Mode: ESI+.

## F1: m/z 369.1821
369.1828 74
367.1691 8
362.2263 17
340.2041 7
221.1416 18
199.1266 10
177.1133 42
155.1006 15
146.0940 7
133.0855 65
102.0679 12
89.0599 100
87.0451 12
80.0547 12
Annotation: Likely formula C21H24N2O4 ([M+H]+, ion C21H25N2O4+). This scan alone may not settle the call. (p = 0.72). RT 3.2 min.
Peak assignments: 221.1416 C13H19NO2+•; 369.1828 C21H25N2O4+ (precursor)

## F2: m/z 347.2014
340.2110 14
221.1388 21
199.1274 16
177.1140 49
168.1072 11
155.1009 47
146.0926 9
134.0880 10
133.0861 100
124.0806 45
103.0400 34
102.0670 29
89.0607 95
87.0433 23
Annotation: Low-mass fragments fit 87.0433 C4H7O2+. Formula: undetermined. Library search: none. RT 3.2 min.

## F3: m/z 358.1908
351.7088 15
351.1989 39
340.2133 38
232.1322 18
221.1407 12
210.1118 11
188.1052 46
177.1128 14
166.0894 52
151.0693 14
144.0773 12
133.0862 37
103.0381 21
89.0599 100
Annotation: Low-mass fragments fit 103.0381 C4H7O3+, 89.0599 C4H9O2+. Commonly read as 89.0599 (polyethylene glycol unit), though other structures fit. Formula: undetermined. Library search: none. RT 3.2 min.

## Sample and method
Sample origin: Homo sapiens
Mass spectrometer: maXis
Study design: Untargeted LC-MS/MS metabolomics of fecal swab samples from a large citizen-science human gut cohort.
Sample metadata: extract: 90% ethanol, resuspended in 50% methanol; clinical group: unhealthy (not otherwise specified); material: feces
Study: AmericanGut3K dataset
